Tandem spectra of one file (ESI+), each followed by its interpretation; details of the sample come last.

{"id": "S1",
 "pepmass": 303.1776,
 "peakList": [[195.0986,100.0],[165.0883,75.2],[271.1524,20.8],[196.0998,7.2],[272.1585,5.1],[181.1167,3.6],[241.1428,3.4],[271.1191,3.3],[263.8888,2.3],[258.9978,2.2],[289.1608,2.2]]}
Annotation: Ion formula C11H23N6O4+; adduct and structure open. RT 2.7 min.

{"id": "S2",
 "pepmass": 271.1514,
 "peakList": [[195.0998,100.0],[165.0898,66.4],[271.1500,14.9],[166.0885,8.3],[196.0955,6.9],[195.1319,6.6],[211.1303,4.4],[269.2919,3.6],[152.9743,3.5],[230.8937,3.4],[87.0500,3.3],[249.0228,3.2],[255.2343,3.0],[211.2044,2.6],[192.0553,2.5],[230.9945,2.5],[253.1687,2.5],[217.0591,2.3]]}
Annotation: Ion formula probably C10H19N6O3+. This ion alone may not settle the call. Confidence 0.89. RT 2.7 min.

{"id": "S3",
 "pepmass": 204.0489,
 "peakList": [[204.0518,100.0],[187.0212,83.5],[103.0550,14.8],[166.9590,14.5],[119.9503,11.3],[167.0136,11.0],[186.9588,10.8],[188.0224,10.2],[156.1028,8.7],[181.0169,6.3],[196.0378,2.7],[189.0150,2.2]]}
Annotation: Mass differences fit NH3 to 187.0212. Fragments with one fitting formula: 103.0550 C8H7+. Candidate ion formulas, none certain: C8H11FNO2S+ (34% of fragment height); C11H10NOS+ (34% of fragment height). Top candidate: [M+H]+ of C8H10FNO2S. RT 2.0 min.

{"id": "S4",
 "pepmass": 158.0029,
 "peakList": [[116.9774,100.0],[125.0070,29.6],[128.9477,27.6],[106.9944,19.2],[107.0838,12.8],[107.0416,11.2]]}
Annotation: Reads as inorganic or metal-containing ion. This scan alone may not settle the call. Confidence 0.69. RT 2.5 min.

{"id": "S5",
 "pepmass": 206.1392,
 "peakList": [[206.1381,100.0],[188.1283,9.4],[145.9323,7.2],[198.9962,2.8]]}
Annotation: Mass differences fit H2O to 188.1283. Ion C9H20NO4+, likely [M+H]+ of C9H19NO4; structure open. RT 2.8 min.

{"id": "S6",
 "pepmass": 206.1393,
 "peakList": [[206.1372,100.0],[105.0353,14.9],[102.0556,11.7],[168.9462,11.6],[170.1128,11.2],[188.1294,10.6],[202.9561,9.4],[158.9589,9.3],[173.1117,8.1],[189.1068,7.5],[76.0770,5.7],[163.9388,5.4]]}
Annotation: Mass differences fit H2O to 188.1294. Ion formula C9H20NO4+; adduct and structure open. RT 1.8 min.

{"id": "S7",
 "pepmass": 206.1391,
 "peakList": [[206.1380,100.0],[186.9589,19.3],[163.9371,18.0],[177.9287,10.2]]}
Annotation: Ion formula C9H20NO4+; adduct and structure open. This scan alone may not settle the call. RT 1.8 min.

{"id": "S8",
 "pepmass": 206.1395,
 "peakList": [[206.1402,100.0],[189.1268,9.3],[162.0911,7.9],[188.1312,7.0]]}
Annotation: Ion formula C9H20NO4+; adduct and structure open. This scan alone may not settle the call. RT 2.6 min.

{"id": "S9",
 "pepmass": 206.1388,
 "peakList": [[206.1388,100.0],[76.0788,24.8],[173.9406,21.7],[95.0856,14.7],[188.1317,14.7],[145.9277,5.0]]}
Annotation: Ion formula probably C9H20NO4+. RT 2.1 min.

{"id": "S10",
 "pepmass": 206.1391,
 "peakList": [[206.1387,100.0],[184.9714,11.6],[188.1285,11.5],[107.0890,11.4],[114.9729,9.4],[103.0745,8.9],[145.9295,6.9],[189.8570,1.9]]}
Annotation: Mass differences fit H2O to 188.1285. Ion formula probably C9H20NO4+. RT 2.1 min.

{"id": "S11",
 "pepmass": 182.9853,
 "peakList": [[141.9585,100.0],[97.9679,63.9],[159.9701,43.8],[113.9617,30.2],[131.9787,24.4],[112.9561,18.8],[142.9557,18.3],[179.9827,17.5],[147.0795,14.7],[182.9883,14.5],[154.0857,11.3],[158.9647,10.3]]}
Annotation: Reads as inorganic or metal-containing ion. This scan alone may not settle the call. Confidence 0.78. RT 2.7 min.

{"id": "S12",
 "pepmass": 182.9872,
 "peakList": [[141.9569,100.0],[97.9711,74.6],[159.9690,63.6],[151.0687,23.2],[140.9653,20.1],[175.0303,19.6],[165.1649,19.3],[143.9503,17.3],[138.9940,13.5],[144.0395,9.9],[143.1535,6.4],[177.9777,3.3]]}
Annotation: Probably not a sample metabolite as such: iron adduct ion, FeC5H7N2O2+. Confidence 0.70. RT 2.7 min.

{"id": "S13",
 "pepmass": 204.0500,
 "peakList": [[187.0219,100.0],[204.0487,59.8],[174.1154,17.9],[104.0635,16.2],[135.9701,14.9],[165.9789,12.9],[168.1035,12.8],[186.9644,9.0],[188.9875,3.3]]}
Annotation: Mass differences fit NH3 to 187.0219. Ion formula C8H11FNO2S+; adduct and structure open. This scan alone may not settle the call. Confidence 0.94. RT 1.9 min.

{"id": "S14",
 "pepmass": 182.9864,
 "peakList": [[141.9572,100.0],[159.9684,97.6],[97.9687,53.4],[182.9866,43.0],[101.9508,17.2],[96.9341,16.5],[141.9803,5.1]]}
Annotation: Probably not a sample metabolite as such: iron adduct ion, FeC5H7N2O2+. Confidence 0.70. RT 2.6 min.

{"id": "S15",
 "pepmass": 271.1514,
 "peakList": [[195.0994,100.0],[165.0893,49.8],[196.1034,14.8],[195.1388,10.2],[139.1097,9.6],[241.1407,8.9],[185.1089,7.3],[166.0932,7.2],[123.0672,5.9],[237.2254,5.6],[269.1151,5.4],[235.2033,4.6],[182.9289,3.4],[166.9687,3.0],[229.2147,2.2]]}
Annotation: Ion formula probably C10H19N6O3+. This ion alone may not settle the call. Confidence 0.89. RT 2.7 min.

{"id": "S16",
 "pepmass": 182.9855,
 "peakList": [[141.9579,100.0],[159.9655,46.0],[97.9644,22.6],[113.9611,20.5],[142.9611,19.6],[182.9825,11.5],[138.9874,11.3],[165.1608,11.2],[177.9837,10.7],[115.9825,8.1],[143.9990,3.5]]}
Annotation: Reads as inorganic or metal-containing ion. Confidence 0.80. RT 1.9 min.

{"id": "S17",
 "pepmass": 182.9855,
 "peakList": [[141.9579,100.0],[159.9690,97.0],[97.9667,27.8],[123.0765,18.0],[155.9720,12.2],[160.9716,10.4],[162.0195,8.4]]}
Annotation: Reads as inorganic or metal-containing ion. Confidence 0.80. RT 2.6 min.

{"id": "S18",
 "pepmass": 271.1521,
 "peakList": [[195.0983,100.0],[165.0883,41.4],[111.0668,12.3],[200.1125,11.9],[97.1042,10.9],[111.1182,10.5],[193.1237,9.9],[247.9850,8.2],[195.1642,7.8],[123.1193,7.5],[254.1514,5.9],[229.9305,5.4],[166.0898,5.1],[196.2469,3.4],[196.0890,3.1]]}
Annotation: Ion formula probably C10H19N6O3+. This ion alone may not settle the call. Confidence 0.65. RT 2.8 min.

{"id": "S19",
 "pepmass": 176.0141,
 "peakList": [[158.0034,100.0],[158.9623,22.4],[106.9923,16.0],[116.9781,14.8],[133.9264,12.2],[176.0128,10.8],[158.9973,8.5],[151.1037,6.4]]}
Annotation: Probably not a sample metabolite as such: iron adduct ion, FeC5H12O3+. This scan alone may not settle the call. Confidence 0.59. RT 1.7 min.

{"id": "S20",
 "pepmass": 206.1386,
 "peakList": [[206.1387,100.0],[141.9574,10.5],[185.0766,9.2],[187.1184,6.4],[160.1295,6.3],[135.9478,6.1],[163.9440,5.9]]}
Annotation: Ion formula C9H20NO4+; adduct and structure open. This scan alone may not settle the call. RT 2.7 min.

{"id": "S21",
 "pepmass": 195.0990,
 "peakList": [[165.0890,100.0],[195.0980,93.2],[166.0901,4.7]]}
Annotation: Mass differences fit CH2O to 165.0890. Ion formula probably C9H16NaO3+. This scan alone may not settle the call. Confidence 0.83. RT 2.8 min.

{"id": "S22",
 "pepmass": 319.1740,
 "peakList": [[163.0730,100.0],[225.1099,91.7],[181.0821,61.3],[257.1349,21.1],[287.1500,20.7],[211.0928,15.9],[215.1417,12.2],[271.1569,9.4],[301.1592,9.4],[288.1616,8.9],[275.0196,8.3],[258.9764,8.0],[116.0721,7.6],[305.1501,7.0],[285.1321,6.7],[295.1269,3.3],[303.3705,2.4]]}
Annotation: Tentatively COCN(CO)c1nc(NCO)nc(N(COC)COC)n1 or a related isomer (C11H22N6O5, [M+H]+). This scan alone may not settle the call. Confidence 0.51. RT 2.6 min.
Structure candidates for C11H22N6O5 [M+H]+, most likely first: COCN(CO)c1nc(NCO)nc(N(COC)COC)n1: 0.24 | COCNc1nc(N(CO)COC)nc(N(CO)COC)n1: 0.19 | not listed: 0.57

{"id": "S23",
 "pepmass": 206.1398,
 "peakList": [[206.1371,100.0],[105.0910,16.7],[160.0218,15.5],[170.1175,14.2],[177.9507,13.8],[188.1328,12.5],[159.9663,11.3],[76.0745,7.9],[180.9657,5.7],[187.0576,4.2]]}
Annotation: Mass differences fit 2 H2O to 170.1175. Tentatively Dexpanthenol, CC(C)(CO)C(O)C(=O)NCCCO (C9H19NO4, [M+H]+). RT 2.1 min.

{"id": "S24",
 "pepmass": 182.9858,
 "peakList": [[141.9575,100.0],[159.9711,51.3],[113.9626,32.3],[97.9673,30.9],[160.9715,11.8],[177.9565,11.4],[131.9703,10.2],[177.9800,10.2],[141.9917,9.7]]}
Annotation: Reads as inorganic or metal-containing ion. Confidence 0.80. RT 1.9 min.

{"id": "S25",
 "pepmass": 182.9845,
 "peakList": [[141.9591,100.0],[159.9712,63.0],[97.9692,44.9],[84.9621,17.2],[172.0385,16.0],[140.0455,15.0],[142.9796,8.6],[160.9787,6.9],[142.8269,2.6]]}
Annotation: Reads as inorganic or metal-containing ion. Confidence 0.80. RT 2.5 min.

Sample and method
Species: Homo sapiens
Acquired on: maXis
Preparation in this study: Saliva extracted with methanol-water (4:1); reverse-phase C18 LC-MS/MS, positive electrospray ionisation, maXis QTOF; features processed with MZmine2 and GNPS.
Clinical group: healthy, caries free
Material: saliva
Method: C18 reverse phase, ESI positive, maXis
Extract: methanol-water (4:1)
Dentition stage: Mixed
Study: Children Saliva
